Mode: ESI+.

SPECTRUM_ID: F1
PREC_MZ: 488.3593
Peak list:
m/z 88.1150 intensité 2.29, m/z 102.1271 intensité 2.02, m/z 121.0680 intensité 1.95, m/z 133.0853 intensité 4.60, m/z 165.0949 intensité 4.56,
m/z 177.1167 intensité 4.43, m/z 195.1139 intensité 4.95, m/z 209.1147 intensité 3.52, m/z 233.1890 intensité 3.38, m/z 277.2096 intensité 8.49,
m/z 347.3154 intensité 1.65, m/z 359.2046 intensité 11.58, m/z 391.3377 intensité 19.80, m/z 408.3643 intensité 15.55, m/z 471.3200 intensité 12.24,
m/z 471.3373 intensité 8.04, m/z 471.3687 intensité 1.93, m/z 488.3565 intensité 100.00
Ion formula C26H50NO7+; adduct and structure open. A better scan would help confirm this. Elutes at 68 s.

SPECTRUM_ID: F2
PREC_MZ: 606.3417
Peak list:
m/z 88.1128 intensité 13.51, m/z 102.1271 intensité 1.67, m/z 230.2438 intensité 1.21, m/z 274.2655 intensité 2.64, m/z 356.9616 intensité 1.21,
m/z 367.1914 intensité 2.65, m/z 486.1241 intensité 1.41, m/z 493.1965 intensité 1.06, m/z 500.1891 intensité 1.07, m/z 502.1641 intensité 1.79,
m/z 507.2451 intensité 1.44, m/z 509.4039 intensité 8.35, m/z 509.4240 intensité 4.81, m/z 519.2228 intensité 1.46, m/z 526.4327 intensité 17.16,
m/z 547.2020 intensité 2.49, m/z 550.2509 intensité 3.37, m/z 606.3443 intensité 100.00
By mass alone: 102.1271 C6H16N+, 88.1128 C5H14N+. Formula: undetermined. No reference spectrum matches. Elutes at 64 s.

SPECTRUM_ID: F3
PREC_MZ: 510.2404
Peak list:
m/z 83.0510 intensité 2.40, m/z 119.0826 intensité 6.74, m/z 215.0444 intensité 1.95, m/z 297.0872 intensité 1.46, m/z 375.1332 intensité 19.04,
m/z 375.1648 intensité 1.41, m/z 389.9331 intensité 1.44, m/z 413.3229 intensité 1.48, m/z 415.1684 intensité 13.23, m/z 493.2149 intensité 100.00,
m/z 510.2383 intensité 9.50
Mass differences fit NH3 to 493.2149. Tentative formulas, best first: C28H36N3O4S+, score 0.38; C31H32N3O4+, score 0.13. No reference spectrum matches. Elutes at 68 s.

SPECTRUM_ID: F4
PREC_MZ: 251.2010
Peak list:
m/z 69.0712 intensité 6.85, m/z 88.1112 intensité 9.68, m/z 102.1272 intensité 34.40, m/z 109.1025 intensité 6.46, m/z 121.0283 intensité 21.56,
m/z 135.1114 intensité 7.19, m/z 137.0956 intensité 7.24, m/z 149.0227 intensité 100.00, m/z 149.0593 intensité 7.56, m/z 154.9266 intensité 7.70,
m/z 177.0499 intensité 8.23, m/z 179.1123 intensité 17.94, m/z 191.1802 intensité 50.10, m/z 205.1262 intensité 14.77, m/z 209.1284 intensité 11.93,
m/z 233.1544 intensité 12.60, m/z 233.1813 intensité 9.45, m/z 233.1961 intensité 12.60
Mass differences fit C2H4O2 to 191.1802. By mass alone: 102.1272 C6H16N+. Formula: undetermined. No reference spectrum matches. Elutes at 70 s.

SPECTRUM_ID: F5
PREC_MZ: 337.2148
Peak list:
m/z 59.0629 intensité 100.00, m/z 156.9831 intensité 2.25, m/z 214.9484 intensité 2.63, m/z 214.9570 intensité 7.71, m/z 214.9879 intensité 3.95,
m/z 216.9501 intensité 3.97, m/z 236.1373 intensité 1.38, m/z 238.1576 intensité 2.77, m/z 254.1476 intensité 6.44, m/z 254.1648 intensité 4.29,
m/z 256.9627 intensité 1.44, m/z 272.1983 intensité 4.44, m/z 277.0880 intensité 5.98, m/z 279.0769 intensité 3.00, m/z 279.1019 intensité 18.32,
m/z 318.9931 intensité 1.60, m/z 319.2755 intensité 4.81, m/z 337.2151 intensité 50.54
Best ion formula, uncertain: C23H29O2+. This ion alone may not settle the call. Elutes at 63 s.

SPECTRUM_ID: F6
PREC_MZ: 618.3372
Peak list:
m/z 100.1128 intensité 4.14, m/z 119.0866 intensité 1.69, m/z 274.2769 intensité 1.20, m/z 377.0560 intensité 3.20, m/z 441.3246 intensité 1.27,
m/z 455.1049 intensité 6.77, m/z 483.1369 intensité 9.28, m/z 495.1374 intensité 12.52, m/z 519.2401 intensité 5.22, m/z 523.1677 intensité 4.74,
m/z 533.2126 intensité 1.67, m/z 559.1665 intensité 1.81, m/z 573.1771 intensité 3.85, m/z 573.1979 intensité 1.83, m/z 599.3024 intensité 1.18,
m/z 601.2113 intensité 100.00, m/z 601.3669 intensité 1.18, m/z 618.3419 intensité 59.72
Ion formula C28H54NNaO10P+; adduct and structure open. A better scan would help confirm this. Some main peaks are unassigned, so the spectrum may be mixed. Elutes at 64 s.

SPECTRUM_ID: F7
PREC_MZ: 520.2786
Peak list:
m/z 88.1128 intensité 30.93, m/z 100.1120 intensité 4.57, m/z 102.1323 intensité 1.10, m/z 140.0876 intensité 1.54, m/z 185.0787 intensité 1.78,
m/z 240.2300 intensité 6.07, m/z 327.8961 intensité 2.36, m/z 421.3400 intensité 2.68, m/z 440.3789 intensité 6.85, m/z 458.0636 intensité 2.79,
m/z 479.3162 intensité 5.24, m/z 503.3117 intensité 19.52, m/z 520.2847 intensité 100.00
By mass alone: 100.1120 C6H14N+, 88.1128 C5H14N+. Formula: undetermined. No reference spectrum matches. Elutes at 61 s.

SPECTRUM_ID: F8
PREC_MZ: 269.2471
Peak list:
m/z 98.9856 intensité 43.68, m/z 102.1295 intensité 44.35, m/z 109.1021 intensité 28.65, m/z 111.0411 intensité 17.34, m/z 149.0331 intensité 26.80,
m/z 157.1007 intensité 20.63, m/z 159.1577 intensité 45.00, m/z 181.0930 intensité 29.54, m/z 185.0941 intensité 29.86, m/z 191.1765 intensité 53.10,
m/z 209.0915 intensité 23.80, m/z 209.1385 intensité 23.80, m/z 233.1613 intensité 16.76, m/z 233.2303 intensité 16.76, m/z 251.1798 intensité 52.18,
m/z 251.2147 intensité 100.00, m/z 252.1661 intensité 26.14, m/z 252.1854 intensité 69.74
By mass alone: 109.1021 C8H13+. Formula: undetermined. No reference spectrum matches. Elutes at 62 s.

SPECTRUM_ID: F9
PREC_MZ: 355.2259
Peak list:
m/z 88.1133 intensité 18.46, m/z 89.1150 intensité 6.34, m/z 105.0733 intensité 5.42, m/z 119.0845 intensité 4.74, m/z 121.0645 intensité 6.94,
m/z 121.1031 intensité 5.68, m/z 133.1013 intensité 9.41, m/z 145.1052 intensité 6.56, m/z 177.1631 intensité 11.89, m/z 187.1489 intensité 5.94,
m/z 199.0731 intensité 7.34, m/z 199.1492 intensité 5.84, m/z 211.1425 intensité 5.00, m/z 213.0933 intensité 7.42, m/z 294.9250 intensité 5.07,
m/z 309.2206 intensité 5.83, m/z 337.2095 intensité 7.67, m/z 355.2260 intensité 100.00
Best ion formula, uncertain: C23H31O3+. Elutes at 63 s.

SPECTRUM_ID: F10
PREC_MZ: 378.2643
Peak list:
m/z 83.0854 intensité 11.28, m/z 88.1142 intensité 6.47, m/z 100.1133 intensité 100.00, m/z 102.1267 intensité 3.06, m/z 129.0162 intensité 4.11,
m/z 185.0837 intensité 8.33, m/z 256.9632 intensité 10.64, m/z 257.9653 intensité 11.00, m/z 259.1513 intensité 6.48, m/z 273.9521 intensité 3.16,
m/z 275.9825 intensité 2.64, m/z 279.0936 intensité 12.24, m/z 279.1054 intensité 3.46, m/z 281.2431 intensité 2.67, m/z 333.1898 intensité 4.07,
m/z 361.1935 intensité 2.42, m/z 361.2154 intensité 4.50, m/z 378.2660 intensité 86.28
Likely formula C22H35NO4 ([M+H]+, ion C22H36NO4+). Likely class: Benzene and substituted derivatives. A better scan would help confirm this. Confidence 0.79. Elutes at 66 s.
Possible structures for C22H35NO4 [M+H]+ (probability): 0.14 CCCCCCCCOC(=O)c1ccccc1C(=O)OCCN(CC)CC | 0.86 none of these
Fragment ions: m/z 378.2660 C22H36NO4+ precursor | m/z 100.1133 C6H14N+ | m/z 83.0854 C6H11+

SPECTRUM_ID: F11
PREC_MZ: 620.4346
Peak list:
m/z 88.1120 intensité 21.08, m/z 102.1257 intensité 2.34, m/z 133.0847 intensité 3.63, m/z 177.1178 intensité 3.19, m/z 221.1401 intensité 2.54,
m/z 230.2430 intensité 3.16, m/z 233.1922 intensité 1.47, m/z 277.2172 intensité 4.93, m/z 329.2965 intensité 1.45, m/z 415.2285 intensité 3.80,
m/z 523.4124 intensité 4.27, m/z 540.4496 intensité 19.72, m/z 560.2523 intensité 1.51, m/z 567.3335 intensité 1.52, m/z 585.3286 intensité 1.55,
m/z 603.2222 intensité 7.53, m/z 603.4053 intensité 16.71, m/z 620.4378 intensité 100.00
Ion formula C32H62NO10+; adduct and structure open. A better scan would help confirm this. Elutes at 69 s.

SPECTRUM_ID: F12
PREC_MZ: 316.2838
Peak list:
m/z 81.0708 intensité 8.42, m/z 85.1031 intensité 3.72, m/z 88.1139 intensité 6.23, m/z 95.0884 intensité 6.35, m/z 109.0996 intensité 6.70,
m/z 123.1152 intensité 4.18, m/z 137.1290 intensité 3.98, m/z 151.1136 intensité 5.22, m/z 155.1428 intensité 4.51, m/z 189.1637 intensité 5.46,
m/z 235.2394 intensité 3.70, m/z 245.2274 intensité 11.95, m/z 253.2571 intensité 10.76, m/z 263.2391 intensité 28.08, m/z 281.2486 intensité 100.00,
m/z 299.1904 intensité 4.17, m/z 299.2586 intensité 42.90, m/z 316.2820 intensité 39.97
Likely formula C18H34O3 ([M+NH4]+, ion C18H38NO3+). Likely class: Fatty Acyls. A better scan would help confirm this. Confidence 0.71. Elutes at 66 s.
Possible structures for C18H34O3 [M+NH4]+ (probability): 0.29 12-Oxooctadecanoic acid, CCCCCCC(=O)CCCCCCCCCCC(=O)O | 0.09 10-Oxooctadecanoic acid, CCCCCCCCC(=O)CCCCCCCCC(=O)O | 0.05 9-Oxooctadecanoic acid, CCCCCCCCCC(=O)CCCCCCCC(=O)O | 0.03 8-oxo-octadecanoic acid, CCCCCCCCCCC(=O)CCCCCCC(=O)O | 0.54 none of these
Fragment ions: m/z 316.2820 C18H38NO3+ precursor | m/z 299.2586 C18H35O3+ | m/z 281.2486 C18H33O2+ | m/z 245.2274 C18H29+ | m/z 155.1428 C10H19O+ | m/z 81.0708 C6H9+

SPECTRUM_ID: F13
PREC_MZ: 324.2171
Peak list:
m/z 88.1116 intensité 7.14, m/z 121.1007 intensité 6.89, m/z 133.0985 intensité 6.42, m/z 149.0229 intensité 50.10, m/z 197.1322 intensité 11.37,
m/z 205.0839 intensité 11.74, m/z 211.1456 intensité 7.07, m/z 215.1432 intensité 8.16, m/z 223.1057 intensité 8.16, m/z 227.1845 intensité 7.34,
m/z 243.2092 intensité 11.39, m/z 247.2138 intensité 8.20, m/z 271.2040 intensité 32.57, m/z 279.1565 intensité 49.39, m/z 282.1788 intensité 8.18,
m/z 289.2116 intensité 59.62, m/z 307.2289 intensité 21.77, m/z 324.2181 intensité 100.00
Ion formula C18H30NO4+; adduct and structure open. A better scan would help confirm this. Elutes at 66 s.

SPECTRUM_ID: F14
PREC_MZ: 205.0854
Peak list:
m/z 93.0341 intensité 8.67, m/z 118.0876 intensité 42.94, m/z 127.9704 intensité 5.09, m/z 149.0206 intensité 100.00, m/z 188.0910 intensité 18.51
Best ion formula, uncertain: C12H13O3+. Some main peaks are unassigned, so the spectrum may be mixed. Elutes at 65 s.

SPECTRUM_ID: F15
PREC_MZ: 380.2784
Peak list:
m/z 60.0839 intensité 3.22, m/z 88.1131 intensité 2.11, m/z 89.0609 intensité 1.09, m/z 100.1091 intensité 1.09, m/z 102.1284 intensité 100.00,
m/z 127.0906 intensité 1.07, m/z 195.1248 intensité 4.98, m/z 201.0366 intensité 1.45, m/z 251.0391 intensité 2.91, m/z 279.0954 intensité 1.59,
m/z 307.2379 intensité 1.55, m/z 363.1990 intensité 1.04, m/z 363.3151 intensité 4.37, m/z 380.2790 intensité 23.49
By mass alone: 102.1284 C6H16N+. Tentative formulas, best first: C22H38NO4+, score 0.68. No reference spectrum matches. Elutes at 66 s.

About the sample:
Organism: Mus musculus
Study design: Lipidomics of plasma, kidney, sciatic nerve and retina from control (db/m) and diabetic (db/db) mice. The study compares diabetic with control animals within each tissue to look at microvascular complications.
Enos background: +/+
Genotype: db/db
Health: diabetic
Material: retina
Project: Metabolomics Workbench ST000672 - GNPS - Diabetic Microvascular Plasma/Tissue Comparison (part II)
